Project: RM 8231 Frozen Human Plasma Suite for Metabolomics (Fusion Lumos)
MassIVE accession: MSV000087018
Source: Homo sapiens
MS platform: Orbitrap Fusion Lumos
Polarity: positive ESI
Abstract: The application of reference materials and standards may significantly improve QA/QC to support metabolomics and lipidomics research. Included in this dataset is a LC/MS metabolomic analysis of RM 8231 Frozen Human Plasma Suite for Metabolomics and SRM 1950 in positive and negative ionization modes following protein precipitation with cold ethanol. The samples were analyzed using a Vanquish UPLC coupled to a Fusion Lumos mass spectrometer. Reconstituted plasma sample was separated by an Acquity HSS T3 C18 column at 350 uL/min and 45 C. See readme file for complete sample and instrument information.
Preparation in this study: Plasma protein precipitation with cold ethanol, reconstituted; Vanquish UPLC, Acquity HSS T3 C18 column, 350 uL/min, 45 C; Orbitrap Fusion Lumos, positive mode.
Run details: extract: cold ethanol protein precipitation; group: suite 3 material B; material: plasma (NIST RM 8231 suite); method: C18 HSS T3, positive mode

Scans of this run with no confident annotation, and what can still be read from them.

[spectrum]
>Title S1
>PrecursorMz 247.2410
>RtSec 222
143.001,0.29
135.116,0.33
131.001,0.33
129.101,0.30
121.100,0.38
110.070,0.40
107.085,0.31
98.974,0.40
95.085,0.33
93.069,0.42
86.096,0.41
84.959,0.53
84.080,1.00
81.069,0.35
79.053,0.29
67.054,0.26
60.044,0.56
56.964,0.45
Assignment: Fragments with one fitting formula: 135.116 C10H15+, 121.100 C9H13+, 107.085 C8H11+, 95.085 C7H11+, 93.069 C7H9+, 81.069 C6H9+, 79.053 C6H7+, 67.054 C5H7+. No confident formula. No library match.

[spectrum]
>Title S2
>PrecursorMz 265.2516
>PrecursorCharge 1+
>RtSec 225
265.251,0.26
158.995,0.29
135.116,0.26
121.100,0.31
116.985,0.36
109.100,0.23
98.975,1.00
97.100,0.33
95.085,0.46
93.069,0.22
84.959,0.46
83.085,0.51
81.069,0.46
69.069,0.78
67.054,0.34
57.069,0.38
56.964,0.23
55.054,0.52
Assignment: The ion is C18H33O+. Estimated probability 0.96.
Assigned peaks: m/z 55.054 C4H7+; m/z 57.069 C4H9+; m/z 67.054 C5H7+; m/z 69.069 C5H9+; m/z 81.069 C6H9+; m/z 83.085 C6H11+; m/z 93.069 C7H9+; m/z 95.085 C7H11+; m/z 97.100 C7H13+; m/z 109.100 C8H13+; m/z 121.100 C9H13+; m/z 135.116 C10H15+; m/z 265.251 precursor

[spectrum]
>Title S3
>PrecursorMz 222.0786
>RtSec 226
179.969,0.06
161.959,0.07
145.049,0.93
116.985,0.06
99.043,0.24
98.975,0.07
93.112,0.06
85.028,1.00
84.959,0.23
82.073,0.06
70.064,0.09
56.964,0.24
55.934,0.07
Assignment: The ion is C8H16NO4S+. This scan alone may not settle the call. Estimated probability 0.95.
Assigned peaks: m/z 85.028 C4H5O2+; m/z 98.975 H3O4S+; m/z 99.043 C5H7O2+; m/z 145.049 C6H9O4+ loss of C2H7NS

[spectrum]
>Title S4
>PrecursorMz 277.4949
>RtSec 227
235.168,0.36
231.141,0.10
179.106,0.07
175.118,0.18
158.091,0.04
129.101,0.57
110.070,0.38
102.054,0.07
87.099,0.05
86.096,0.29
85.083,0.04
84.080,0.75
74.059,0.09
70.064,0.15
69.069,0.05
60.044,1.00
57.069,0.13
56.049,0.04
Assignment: Fragments with one fitting formula: 74.059 C3H8NO+, 70.064 C4H8N+, 60.044 C2H6NO+, 57.069 C4H9+. No confident formula. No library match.

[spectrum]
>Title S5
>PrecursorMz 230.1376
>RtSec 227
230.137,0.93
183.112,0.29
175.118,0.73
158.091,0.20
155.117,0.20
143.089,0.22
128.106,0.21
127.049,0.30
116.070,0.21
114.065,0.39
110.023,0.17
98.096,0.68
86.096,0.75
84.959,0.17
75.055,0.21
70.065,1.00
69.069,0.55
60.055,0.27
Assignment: Ion C11H20NO4+, likely [M+H]+ of C11H19NO4; structure open. Estimated probability 0.70.
Assigned peaks: m/z 69.069 C5H9+; m/z 70.065 C4H8N+; m/z 86.096 C5H12N+; m/z 98.096 C6H12N+; m/z 110.023 C5H4NO2+; m/z 116.070 C5H10NO2+; m/z 128.106 C7H14NO+; m/z 230.137 precursor

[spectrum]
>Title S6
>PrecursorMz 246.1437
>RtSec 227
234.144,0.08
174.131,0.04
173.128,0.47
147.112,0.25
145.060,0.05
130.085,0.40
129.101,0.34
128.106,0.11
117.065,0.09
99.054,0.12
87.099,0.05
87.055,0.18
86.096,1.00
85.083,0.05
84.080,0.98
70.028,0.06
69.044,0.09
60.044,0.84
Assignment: Ion C10H20N3O4+, likely [M+H]+ of C10H19N3O4; structure open. Estimated probability 0.90.
Assigned peaks: m/z 60.044 C2H6NO+; m/z 69.044 C3H5N2+; m/z 70.028 C3H4NO+; m/z 84.080 C5H10N+; m/z 86.096 C5H12N+; m/z 87.055 C3H7N2O+; m/z 99.054 C4H7N2O+; m/z 117.065 C4H9N2O2+; m/z 128.106 C7H14NO+; m/z 129.101 C6H13N2O+; m/z 130.085 C6H12NO2+; m/z 145.060 C5H9N2O3+; m/z 147.112 C6H15N2O2+ loss of C4H5NO2; m/z 173.128 C8H17N2O2+ loss of C2H3NO2

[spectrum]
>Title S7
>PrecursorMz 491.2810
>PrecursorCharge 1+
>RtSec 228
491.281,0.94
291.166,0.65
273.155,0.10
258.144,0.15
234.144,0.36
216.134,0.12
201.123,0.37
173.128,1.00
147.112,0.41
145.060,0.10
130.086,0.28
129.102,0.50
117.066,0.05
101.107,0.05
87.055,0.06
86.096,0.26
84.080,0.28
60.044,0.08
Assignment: Fragments with one fitting formula: 147.112 C6H15N2O2+, 145.060 C5H9N2O3+, 130.086 C6H12NO2+, 129.102 C6H13N2O+, 101.107 C5H13N2+, 87.055 C3H7N2O+, 86.096 C5H12N+, 84.080 C5H10N+, 60.044 C2H6NO+. No confident formula. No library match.

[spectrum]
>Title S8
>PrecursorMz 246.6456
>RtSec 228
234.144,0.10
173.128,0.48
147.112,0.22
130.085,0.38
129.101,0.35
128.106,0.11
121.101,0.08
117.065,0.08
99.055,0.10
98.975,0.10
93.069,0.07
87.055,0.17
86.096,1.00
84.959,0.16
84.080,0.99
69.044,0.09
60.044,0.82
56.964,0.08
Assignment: No confident formula. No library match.

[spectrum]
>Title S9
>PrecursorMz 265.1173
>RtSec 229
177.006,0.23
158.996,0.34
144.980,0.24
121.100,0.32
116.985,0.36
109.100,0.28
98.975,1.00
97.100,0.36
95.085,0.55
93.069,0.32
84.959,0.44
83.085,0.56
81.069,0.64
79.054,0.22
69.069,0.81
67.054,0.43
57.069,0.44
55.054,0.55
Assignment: Best ion formula, uncertain: C13H17N2O4+. This spectrum alone may not be enough to confirm it. Estimated probability 0.74.
Assigned peaks: m/z 55.054 C4H7+; m/z 57.069 C4H9+; m/z 67.054 C5H7+; m/z 69.069 C5H9+; m/z 79.054 C6H7+; m/z 81.069 C6H9+; m/z 83.085 C6H11+; m/z 93.069 C7H9+; m/z 95.085 C7H11+; m/z 97.100 C7H13+; m/z 109.100 C8H13+; m/z 121.100 C9H13+

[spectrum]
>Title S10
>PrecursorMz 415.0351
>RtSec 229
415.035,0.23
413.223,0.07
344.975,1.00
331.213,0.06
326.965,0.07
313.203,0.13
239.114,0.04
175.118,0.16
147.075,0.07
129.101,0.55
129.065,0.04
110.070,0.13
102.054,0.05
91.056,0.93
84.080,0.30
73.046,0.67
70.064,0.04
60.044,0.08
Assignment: Fragments with one fitting formula: 147.075 C5H11N2O3+, 129.101 C6H13N2O+, 110.070 C5H8N3+, 102.054 C4H8NO2+, 84.080 C5H10N+, 60.044 C2H6NO+. No confident formula. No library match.

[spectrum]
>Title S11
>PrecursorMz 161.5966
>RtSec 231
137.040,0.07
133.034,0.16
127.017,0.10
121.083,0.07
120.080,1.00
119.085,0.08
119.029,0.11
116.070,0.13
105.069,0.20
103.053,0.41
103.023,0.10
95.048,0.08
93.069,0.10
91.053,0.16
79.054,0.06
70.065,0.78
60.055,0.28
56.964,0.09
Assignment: No confident formula. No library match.

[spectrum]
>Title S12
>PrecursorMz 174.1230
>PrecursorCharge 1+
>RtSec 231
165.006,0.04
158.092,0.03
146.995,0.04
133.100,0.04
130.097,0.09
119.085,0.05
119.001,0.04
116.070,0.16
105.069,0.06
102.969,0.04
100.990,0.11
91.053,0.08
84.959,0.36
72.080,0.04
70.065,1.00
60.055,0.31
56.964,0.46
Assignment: Ion C7H16N3O2+, likely [M+H]+ of C7H15N3O2; structure open. Estimated probability 0.76.
Assigned peaks: m/z 70.065 C4H8N+; m/z 116.070 C5H10NO2+ loss of C2H6N2; m/z 130.097 C5H12N3O+ loss of C2H4O

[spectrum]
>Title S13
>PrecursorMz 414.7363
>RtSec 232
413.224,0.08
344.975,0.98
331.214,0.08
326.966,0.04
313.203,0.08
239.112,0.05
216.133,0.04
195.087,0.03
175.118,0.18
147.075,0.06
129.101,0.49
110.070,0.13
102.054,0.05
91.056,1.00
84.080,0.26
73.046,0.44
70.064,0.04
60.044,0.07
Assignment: Fragments with one fitting formula: 147.075 C5H11N2O3+, 129.101 C6H13N2O+, 110.070 C5H8N3+, 102.054 C4H8NO2+, 84.080 C5H10N+, 60.044 C2H6NO+. No confident formula. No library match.

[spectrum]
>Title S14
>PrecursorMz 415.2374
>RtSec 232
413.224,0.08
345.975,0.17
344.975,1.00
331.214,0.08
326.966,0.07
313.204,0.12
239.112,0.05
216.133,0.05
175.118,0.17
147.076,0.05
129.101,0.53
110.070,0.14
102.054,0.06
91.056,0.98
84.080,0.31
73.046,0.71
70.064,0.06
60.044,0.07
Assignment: Fragments with one fitting formula: 129.101 C6H13N2O+, 110.070 C5H8N3+, 102.054 C4H8NO2+, 84.080 C5H10N+, 70.064 C4H8N+, 60.044 C2H6NO+. No confident formula. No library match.

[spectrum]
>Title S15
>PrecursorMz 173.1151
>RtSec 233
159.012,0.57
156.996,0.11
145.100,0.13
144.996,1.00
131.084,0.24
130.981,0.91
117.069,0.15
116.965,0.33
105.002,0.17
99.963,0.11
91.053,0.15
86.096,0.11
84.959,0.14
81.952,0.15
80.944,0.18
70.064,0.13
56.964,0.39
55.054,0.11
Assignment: Fragments with one fitting formula: 55.054 C4H7+. No confident formula. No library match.

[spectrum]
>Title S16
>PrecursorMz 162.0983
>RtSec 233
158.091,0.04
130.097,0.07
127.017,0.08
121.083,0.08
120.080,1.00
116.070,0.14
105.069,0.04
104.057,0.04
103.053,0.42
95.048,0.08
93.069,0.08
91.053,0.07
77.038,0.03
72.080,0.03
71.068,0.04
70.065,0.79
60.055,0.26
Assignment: Fragments with one fitting formula: 116.070 C5H10NO2+, 93.069 C7H9+, 70.065 C4H8N+. No confident formula. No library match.

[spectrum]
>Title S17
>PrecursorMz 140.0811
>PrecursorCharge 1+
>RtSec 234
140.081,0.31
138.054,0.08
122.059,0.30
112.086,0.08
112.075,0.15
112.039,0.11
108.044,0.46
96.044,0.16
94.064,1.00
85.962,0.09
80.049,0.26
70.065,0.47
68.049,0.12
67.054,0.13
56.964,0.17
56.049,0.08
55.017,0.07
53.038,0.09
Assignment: The ion is C6H10N3O+.

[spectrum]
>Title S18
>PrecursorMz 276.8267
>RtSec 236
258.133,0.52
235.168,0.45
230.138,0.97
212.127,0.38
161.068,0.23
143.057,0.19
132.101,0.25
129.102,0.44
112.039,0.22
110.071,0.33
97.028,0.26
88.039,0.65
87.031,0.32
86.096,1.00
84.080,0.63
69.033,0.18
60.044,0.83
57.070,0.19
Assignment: Fragments with one fitting formula: 69.033 C4H5O+, 60.044 C2H6NO+, 57.070 C4H9+. No confident formula. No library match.

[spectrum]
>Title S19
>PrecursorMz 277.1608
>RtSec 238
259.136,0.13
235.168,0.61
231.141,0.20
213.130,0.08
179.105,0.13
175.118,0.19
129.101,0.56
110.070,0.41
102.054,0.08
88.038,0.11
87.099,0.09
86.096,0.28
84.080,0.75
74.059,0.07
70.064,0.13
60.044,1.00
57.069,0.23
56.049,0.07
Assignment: Fragments with one fitting formula: 129.101 C6H13N2O+, 110.070 C5H8N3+, 102.054 C4H8NO2+, 88.038 C3H6NO2+, 86.096 C5H12N+, 84.080 C5H10N+, 74.059 C3H8NO+, 70.064 C4H8N+, 60.044 C2H6NO+, 57.069 C4H9+, 56.049 C3H6N+. No confident formula. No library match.

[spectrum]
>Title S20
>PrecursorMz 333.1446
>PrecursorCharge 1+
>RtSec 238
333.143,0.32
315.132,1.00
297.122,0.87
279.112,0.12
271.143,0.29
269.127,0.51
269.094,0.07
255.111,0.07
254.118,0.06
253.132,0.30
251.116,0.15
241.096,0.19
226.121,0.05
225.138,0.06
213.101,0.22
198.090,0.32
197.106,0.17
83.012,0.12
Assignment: Ion C17H21N2O5+, likely [M+H]+ of C17H20N2O5; structure open. Estimated probability 0.76.
Assigned peaks: m/z 83.012 C4H3O2+; m/z 197.106 C13H13N2+; m/z 198.090 C13H12NO+; m/z 213.101 C13H13N2O+; m/z 225.138 C15H17N2+; m/z 226.121 C15H16NO+; m/z 241.096 C14H13N2O2+ loss of C3H8O3; m/z 251.116 C16H15N2O+ loss of CH6O4; m/z 253.132 C16H17N2O+ loss of CH4O4; m/z 255.111 C15H15N2O2+ loss of C2H6O3; m/z 269.127 C16H17N2O2+ loss of CH2O2 + H2O; m/z 271.143 C16H19N2O2+ loss of CH2O3; m/z 297.122 C17H17N2O3+ loss of 2 H2O; m/z 315.132 C17H19N2O4+ loss of H2O; m/z 333.143 precursor

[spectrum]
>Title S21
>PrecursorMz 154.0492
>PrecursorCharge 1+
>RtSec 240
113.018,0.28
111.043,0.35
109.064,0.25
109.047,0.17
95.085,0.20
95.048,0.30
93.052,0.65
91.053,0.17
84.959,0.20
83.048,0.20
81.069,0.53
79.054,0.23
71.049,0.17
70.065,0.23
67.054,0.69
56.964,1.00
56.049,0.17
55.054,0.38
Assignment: Best ion formula, uncertain: C7H8NO3+. Some main peaks are unassigned, so the spectrum may be mixed.

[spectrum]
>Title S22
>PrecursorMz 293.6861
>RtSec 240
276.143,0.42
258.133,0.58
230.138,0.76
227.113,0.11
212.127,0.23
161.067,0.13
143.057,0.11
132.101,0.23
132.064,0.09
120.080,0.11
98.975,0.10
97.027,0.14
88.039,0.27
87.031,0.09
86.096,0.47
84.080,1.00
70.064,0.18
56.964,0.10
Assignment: Fragments with one fitting formula: 88.039 C3H6NO2+, 86.096 C5H12N+, 84.080 C5H10N+, 70.064 C4H8N+. No confident formula. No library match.

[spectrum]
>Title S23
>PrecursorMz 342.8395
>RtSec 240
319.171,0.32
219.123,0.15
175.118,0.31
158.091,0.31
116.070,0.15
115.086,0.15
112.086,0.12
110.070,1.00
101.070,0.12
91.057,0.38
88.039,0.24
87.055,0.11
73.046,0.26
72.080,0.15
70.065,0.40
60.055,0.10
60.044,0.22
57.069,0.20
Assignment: Fragments with one fitting formula: 116.070 C5H10NO2+, 115.086 C5H11N2O+, 112.086 C5H10N3+, 110.070 C5H8N3+, 101.070 C4H9N2O+, 88.039 C3H6NO2+, 87.055 C3H7N2O+, 72.080 C4H10N+, 70.065 C4H8N+, 60.044 C2H6NO+, 57.069 C4H9+. No confident formula. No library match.

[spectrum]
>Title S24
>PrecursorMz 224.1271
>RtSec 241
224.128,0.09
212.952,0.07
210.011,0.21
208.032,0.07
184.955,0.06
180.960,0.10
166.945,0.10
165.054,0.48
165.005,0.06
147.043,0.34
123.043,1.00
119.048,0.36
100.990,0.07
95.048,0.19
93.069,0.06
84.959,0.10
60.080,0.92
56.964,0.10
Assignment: Likely tyrosine betaine, C[N+](C)(C)C(Cc1ccc(O)cc1)C(=O)O (C12H18NO3, [M]+). Estimated probability 0.73.
Assigned peaks: m/z 60.080 C3H10N+ protonated trimethylamine; m/z 93.069 C7H9+; m/z 95.048 C6H7O+; m/z 119.048 C8H7O+; m/z 123.043 C7H7O2+; m/z 147.043 C9H7O2+ loss of C3H11NO; m/z 165.054 C9H9O3+ loss of C3H9N; m/z 224.128 precursor
Possible structures for C12H18NO3 [M]+ (probability): tyrosine betaine, C[N+](C)(C)C(Cc1ccc(O)cc1)C(=O)O 0.73; none of these 0.27

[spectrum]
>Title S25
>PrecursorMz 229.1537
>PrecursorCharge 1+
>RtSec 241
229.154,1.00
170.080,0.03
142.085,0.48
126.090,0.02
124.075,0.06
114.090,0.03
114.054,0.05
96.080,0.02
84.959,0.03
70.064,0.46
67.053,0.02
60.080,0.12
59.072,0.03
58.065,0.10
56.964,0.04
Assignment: Tentatively Tmap, CC(C(=O)N1CCCC1C(=O)[O-])[N+](C)(C)C (C11H21N2O3, [M]+). Likely class: Carboxylic acids and derivatives. Estimated probability 0.69.
Assigned peaks: m/z 58.065 C3H8N+; m/z 60.080 C3H10N+; m/z 67.053 C5H7+; m/z 70.064 C4H8N+; m/z 96.080 C6H10N+; m/z 114.054 C5H8NO2+; m/z 114.090 C6H12NO+; m/z 124.075 C7H10NO+; m/z 142.085 C7H12NO2+ loss of C4H9NO; m/z 170.080 C8H12NO3+ loss of C3H9N; m/z 229.154 precursor
Possible structures for C11H20N2O3 [M]+ (probability): Tmap, CC(C(=O)N1CCCC1C(=O)[O-])[N+](C)(C)C 0.69; none of these 0.31
